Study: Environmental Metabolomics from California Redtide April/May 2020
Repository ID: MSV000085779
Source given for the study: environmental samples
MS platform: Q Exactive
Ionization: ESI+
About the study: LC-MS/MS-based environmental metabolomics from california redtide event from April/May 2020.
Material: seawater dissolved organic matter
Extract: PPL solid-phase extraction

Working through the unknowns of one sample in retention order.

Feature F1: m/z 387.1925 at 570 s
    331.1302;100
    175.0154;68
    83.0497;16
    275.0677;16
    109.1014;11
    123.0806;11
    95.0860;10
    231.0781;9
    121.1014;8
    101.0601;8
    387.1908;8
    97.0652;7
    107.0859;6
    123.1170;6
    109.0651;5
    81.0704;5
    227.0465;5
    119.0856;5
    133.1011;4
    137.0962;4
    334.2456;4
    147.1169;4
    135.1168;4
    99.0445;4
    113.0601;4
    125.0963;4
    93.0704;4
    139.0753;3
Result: Best ion formula, uncertain: C21H27N2O5+. (p = 0.75).
Annotated peaks: m/z 387.1908 C21H27N2O5+ precursor | m/z 331.1302 C17H19N2O5+ (C4H8 lost) | m/z 275.0677 C13H11N2O5+ | m/z 227.0465 C12H7N2O3+ | m/z 119.0856 C9H11+ | m/z 109.1014 C8H13+ | m/z 109.0651 C7H9O+ | m/z 107.0859 C8H11+ | m/z 101.0601 C5H9O2+ | m/z 97.0652 C6H9O+ | m/z 95.0860 C7H11+ | m/z 83.0497 C5H7O+ | m/z 81.0704 C6H9+

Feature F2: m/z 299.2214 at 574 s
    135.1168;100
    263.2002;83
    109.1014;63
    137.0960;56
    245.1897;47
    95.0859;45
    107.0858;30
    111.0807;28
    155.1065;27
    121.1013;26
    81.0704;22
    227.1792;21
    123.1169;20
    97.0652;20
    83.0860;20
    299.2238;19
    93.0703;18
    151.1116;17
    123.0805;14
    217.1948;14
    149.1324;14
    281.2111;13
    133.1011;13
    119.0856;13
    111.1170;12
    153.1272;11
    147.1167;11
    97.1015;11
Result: The ion is C17H31O4+. (p = 1.00).
Annotated peaks: m/z 299.2238 C17H31O4+ precursor | m/z 281.2111 C17H29O3+ (H2O lost) | m/z 245.1897 C17H25O+ (3 H2O lost) | m/z 227.1792 C17H23+ (H8O4 lost) | m/z 217.1948 C16H25+ (CH6O4 lost) | m/z 155.1065 C9H15O2+ | m/z 153.1272 C10H17O+ | m/z 151.1116 C10H15O+ | m/z 149.1324 C11H17+ | m/z 119.0856 C9H11+ | m/z 111.1170 C8H15+ | m/z 111.0807 C7H11O+ | m/z 109.1014 C8H13+ | m/z 107.0858 C8H11+ | m/z 97.1015 C7H13+ | m/z 97.0652 C6H9O+ | m/z 95.0859 C7H11+ | m/z 93.0703 C7H9+ | m/z 83.0860 C6H11+ | m/z 81.0704 C6H9+

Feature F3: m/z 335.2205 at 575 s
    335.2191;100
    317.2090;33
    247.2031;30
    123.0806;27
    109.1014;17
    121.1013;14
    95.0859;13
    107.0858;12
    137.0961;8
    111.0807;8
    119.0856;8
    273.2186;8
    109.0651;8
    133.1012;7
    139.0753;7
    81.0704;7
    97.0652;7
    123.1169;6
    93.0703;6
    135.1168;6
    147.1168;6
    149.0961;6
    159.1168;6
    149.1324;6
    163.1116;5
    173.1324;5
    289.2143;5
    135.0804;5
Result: Likely formula C18H32O4 ([M+Na]+, ion C18H32NaO4+). (p = 0.79).
Annotated peaks: m/z 335.2191 C18H32NaO4+ precursor | m/z 317.2090 C18H30NaO3+ (H2O lost) | m/z 289.2143 C17H30NaO2+ (CH2O2 lost) | m/z 247.2031 C15H28NaO+ (C3H4O3 lost) | m/z 173.1324 C13H17+ | m/z 163.1116 C11H15O+ | m/z 159.1168 C12H15+ | m/z 149.1324 C11H17+ | m/z 139.0753 C8H11O2+ | m/z 119.0856 C9H11+ | m/z 111.0807 C7H11O+ | m/z 109.1014 C8H13+ | m/z 109.0651 C7H9O+ | m/z 107.0858 C8H11+ | m/z 97.0652 C6H9O+ | m/z 95.0859 C7H11+ | m/z 93.0703 C7H9+ | m/z 81.0704 C6H9+

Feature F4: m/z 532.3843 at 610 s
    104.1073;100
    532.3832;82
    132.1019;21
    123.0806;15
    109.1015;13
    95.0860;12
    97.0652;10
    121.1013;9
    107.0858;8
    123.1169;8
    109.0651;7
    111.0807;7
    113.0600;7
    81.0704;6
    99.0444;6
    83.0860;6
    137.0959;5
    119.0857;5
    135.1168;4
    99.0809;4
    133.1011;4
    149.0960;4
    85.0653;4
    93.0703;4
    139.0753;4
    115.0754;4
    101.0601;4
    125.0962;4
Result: Tentative formulas, best first: C28H54NO8+, score 0.84. If C28H54NO8+: peaks explained: 139.0753 C8H11O2+, 119.0857 C9H11+, 115.0754 C6H11O2+, 113.0600 C6H9O2+, 111.0807 C7H11O+, 109.1015 C8H13+, 109.0651 C7H9O+, 107.0858 C8H11+, 99.0809 C6H11O+, 99.0444 C5H7O2+, 97.0652 C6H9O+, 95.0860 C7H11+, 93.0703 C7H9+, 85.0653 C5H9O+, 83.0860 C6H11+, 81.0704 C6H9+. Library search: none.

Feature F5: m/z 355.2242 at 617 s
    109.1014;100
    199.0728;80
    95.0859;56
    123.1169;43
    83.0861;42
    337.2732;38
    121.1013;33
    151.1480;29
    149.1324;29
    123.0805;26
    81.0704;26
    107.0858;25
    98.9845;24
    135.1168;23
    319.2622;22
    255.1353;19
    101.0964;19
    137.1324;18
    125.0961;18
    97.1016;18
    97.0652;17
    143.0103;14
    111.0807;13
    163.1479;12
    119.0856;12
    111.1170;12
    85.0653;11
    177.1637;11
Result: Likely formula C16H35O6P ([M+H]+, ion C16H36O6P+). (p = 0.78).
Chance of each structure for C16H35O6P [M+H]+: CCCCOCCOP(=O)(OCCCC)OCCOCCCC (in silico): 0.21 | not listed: 0.79
Annotated peaks: m/z 255.1353 C10H24O5P+ | m/z 199.0728 C6H16O5P+ | m/z 177.1637 C13H21+ | m/z 163.1479 C12H19+ | m/z 151.1480 C11H19+ | m/z 149.1324 C11H17+ | m/z 143.0103 C2H8O5P+ | m/z 137.1324 C10H17+ | m/z 125.0961 C8H13O+ | m/z 119.0856 C9H11+ | m/z 111.1170 C8H15+ | m/z 111.0807 C7H11O+ | m/z 109.1014 C8H13+ | m/z 107.0858 C8H11+ | m/z 101.0964 C6H13O+ | m/z 98.9845 H4O4P+ | m/z 97.1016 C7H13+ | m/z 97.0652 C6H9O+ | m/z 95.0859 C7H11+ | m/z 85.0653 C5H9O+ | m/z 83.0861 C6H11+ | m/z 81.0704 C6H9+

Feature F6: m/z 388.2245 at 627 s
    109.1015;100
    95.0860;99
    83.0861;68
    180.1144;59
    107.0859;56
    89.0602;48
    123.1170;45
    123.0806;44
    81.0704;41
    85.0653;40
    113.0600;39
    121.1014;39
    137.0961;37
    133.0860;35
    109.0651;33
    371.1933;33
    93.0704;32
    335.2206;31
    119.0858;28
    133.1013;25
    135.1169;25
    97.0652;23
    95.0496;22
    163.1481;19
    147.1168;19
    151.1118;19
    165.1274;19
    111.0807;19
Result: Low-mass fragments fit 165.1274 C11H17O+, 163.1481 C12H19+, 151.1118 C10H15O+, 119.0858 C9H11+, 113.0600 C6H9O2+, 111.0807 C7H11O+, 109.1015 C8H13+, 109.0651 C7H9O+, 107.0859 C8H11+, 97.0652 C6H9O+, 95.0860 C7H11+, 95.0496 C6H7O+, 93.0704 C7H9+, 89.0602 C4H9O2+, 85.0653 C5H9O+, 83.0861 C6H11+, 81.0704 C6H9+. Possible markers: 89.0602 (polyethylene glycol unit). Tentative formulas, best first: C19H35NO5P+, score 0.14. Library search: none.

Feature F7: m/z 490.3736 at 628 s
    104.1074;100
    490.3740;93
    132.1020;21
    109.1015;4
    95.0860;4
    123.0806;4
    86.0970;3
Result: Likely LDGCC 16:0, CCCCCCCCCCCCCCCC(=O)OCC(O)COC(OCC[N+](C)(C)C)C(=O)[O-] or a close isomer (C26H51NO7, [M+H]+). (p = 0.81).
Chance of each structure for C26H51NO7 [M+H]+: LDGCC 16:0, CCCCCCCCCCCCCCCC(=O)OCC(O)COC(OCC[N+](C)(C)C)C(=O)[O-]: 0.81 | not listed: 0.19
Annotated peaks: m/z 490.3740 C26H52NO7+ precursor | m/z 132.1020 C6H14NO2+ | m/z 109.1015 C8H13+ | m/z 104.1074 C5H14NO+ | m/z 95.0860 C7H11+

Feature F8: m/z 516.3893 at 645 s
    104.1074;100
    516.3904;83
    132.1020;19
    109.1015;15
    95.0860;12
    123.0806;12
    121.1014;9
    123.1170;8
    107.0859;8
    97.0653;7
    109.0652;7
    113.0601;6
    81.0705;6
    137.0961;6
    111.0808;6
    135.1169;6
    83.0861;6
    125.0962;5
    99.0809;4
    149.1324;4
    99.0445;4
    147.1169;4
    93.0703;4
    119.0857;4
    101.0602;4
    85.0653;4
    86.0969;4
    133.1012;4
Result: Best ion formula, uncertain: C28H54NO7+. This spectrum alone may not be enough to confirm it. (p = 0.63).
Annotated peaks: m/z 516.3904 C28H54NO7+ precursor | m/z 149.1324 C11H17+ | m/z 125.0962 C8H13O+ | m/z 119.0857 C9H11+ | m/z 113.0601 C6H9O2+ | m/z 111.0808 C7H11O+ | m/z 109.1015 C8H13+ | m/z 109.0652 C7H9O+ | m/z 107.0859 C8H11+ | m/z 99.0809 C6H11O+ | m/z 99.0445 C5H7O2+ | m/z 97.0653 C6H9O+ | m/z 95.0860 C7H11+ | m/z 93.0703 C7H9+ | m/z 83.0861 C6H11+ | m/z 81.0705 C6H9+

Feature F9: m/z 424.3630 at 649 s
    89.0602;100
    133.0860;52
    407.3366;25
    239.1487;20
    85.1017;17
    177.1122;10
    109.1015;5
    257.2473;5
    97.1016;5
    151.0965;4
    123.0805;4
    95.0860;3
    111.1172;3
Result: Likely Laureth-5, CCCCCCCCCCCCOCCOCCOCCOCCOCCO or a close isomer (C22H46O6, [M+NH4]+). (p = 0.81).
Chance of each structure for C22H46O6 [M+NH4]+: Laureth-5, CCCCCCCCCCCCOCCOCCOCCOCCOCCO: 0.81 | not listed: 0.19
Annotated peaks: m/z 407.3366 C22H47O6+ (NH3 lost) | m/z 239.1487 C10H23O6+ | m/z 151.0965 C6H15O4+ | m/z 109.1015 C8H13+ | m/z 97.1016 C7H13+ | m/z 85.1017 C6H13+

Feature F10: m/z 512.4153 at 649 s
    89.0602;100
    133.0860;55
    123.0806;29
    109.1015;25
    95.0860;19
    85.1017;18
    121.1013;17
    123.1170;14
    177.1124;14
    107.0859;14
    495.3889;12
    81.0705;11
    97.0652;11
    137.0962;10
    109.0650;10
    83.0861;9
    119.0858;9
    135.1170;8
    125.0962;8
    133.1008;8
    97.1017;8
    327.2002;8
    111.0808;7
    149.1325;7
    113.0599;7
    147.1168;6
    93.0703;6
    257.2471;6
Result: Tentatively Dodecylheptaglycol, CCCCCCCCCCCCOCCOCCOCCOCCOCCOCCOCCO or a related isomer (C26H54O8, [M+NH4]+). (p = 0.51).
Chance of each structure for C26H54O8 [M+NH4]+: Dodecylheptaglycol, CCCCCCCCCCCCOCCOCCOCCOCCOCCOCCOCCO: 0.16 | not listed: 0.84
Annotated peaks: m/z 495.3889 C26H55O8+ (NH3 lost) | m/z 177.1124 C8H17O4+ | m/z 149.1325 C11H17+ | m/z 125.0962 C8H13O+ | m/z 119.0858 C9H11+ | m/z 113.0599 C6H9O2+ | m/z 111.0808 C7H11O+ | m/z 109.1015 C8H13+ | m/z 109.0650 C7H9O+ | m/z 107.0859 C8H11+ | m/z 97.1017 C7H13+ | m/z 97.0652 C6H9O+ | m/z 95.0860 C7H11+ | m/z 93.0703 C7H9+ | m/z 89.0602 C4H9O2+ | m/z 85.1017 C6H13+ | m/z 83.0861 C6H11+ | m/z 81.0705 C6H9+

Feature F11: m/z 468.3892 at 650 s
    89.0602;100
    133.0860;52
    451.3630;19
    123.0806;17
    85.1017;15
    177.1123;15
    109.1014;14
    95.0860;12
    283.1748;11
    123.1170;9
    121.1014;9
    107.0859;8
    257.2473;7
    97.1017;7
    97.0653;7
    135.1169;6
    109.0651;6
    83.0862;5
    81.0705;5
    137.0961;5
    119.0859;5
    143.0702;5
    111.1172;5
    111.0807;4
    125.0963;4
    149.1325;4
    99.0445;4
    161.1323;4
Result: Mass differences fit NH3 to 451.3630. Low-mass fragments fit 109.1014 C8H13+, 109.0651 C7H9O+, 107.0859 C8H11+, 97.1017 C7H13+, 97.0653 C6H9O+, 95.0860 C7H11+, 89.0602 C4H9O2+, 85.1017 C6H13+, 83.0862 C6H11+, 81.0705 C6H9+. Possible markers: 89.0602 (polyethylene glycol unit). No confident formula. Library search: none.

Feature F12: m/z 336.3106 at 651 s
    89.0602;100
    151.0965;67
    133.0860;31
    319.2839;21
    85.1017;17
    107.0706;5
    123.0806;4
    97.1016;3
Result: Likely Triethylene Glycol Monododecyl Ether, CCCCCCCCCCCCOCCOCCOCCO or a close isomer (C18H38O4, [M+NH4]+). (p = 0.72).
Chance of each structure for C18H38O4 [M+NH4]+: Triethylene Glycol Monododecyl Ether, CCCCCCCCCCCCOCCOCCOCCO: 0.72 | 2-[2-[2-(10-methylundecoxy)ethoxy]ethoxy]ethanol, CC(C)CCCCCCCCCOCCOCCOCCO: 0.06 | 2-[2-[2-(3-methylundecoxy)ethoxy]ethoxy]ethanol, CCCCCCCCC(C)CCOCCOCCOCCO: 0.05 | 2-[2-[2-(9-methylundecoxy)ethoxy]ethoxy]ethanol, CCC(C)CCCCCCCCOCCOCCOCCO: 0.04 | 2-[2-[2-(5-methylundecoxy)ethoxy]ethoxy]ethanol, CCCCCCC(C)CCCCOCCOCCOCCO: 0.03 | not listed: 0.10
Annotated peaks: m/z 151.0965 C6H15O4+ | m/z 107.0706 C4H11O3+ | m/z 85.1017 C6H13+

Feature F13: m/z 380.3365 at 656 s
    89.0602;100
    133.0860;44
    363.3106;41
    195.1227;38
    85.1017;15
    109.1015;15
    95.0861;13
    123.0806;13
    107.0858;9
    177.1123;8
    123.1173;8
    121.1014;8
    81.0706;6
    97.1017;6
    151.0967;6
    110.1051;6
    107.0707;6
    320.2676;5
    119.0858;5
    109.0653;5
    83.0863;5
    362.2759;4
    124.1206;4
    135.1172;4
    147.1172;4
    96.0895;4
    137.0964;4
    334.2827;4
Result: Likely 3,6,9,12-Tetraoxatetracosan-1-ol, CCCCCCCCCCCCOCCOCCOCCOCCO or a close isomer (C20H42O5, [M+NH4]+). (p = 0.78).
Chance of each structure for C20H42O5 [M+NH4]+: 3,6,9,12-Tetraoxatetracosan-1-ol, CCCCCCCCCCCCOCCOCCOCCOCCO: 0.78 | 2-[2-[2-[2-(3-methylundecoxy)ethoxy]ethoxy]ethoxy]ethanol, CCCCCCCCC(C)CCOCCOCCOCCOCCO: 0.06 | not listed: 0.16
Annotated peaks: m/z 363.3106 C20H43O5+ (NH3 lost) | m/z 195.1227 C8H19O5+ | m/z 151.0967 C6H15O4+ | m/z 119.0858 C9H11+ | m/z 109.1015 C8H13+ | m/z 109.0653 C7H9O+ | m/z 107.0858 C8H11+ | m/z 107.0707 C4H11O3+ | m/z 97.1017 C7H13+ | m/z 95.0861 C7H11+ | m/z 85.1017 C6H13+ | m/z 83.0863 C6H11+ | m/z 81.0706 C6H9+

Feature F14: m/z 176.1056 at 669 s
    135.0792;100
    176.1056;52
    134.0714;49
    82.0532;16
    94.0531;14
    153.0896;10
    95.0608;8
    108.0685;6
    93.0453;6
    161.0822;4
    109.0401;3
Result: Low-mass fragments fit 134.0714 C7H8N3+. No confident formula. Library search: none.

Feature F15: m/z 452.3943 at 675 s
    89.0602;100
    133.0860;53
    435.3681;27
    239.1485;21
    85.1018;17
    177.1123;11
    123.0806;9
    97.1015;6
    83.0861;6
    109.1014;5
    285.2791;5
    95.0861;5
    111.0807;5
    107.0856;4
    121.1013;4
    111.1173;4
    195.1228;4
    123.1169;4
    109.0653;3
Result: Tentatively CCCCCCCCCCCCCCOCCOCCOCCOCCOCCO or a related isomer (C24H50O6, [M+NH4]+). (p = 0.52).
Chance of each structure for C24H50O6 [M+NH4]+: CCCCCCCCCCCCCCOCCOCCOCCOCCOCCO: 0.22 | not listed: 0.78
Annotated peaks: m/z 435.3681 C24H51O6+ (NH3 lost) | m/z 111.1173 C8H15+ | m/z 111.0807 C7H11O+ | m/z 109.1014 C8H13+ | m/z 107.0856 C8H11+ | m/z 97.1015 C7H13+ | m/z 95.0861 C7H11+ | m/z 85.1018 C6H13+ | m/z 83.0861 C6H11+

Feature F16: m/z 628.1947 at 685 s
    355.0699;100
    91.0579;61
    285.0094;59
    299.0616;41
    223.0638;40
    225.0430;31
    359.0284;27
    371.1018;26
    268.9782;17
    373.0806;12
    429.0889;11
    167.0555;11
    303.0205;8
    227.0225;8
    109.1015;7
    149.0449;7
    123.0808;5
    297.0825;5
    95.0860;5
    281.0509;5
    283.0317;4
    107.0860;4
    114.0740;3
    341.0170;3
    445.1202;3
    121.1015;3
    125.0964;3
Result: Likely siloxane background ion. (p = 0.95)

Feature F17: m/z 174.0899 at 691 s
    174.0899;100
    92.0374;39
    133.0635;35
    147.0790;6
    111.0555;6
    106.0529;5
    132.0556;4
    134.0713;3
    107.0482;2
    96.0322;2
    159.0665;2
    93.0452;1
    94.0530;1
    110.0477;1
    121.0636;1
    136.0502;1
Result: Mass differences fit HCN to 147.0790. Low-mass fragments fit 134.0713 C7H8N3+, 132.0556 C7H6N3+. No confident formula. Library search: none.

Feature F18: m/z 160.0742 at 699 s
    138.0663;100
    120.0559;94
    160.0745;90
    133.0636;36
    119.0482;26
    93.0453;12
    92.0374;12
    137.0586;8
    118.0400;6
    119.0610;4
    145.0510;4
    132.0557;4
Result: Mass differences fit HCN to 133.0636. Low-mass fragments fit 120.0559 C6H6N3+, 118.0400 C6H4N3+, 93.0453 C5H5N2+. No confident formula. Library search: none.

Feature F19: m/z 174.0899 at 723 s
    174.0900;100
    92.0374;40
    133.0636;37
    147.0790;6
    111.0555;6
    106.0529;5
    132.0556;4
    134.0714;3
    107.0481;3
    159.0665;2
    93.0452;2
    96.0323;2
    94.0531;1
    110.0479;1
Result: Mass differences fit HCN to 147.0790. Low-mass fragments fit 134.0714 C7H8N3+, 132.0556 C7H6N3+. No confident formula. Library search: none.
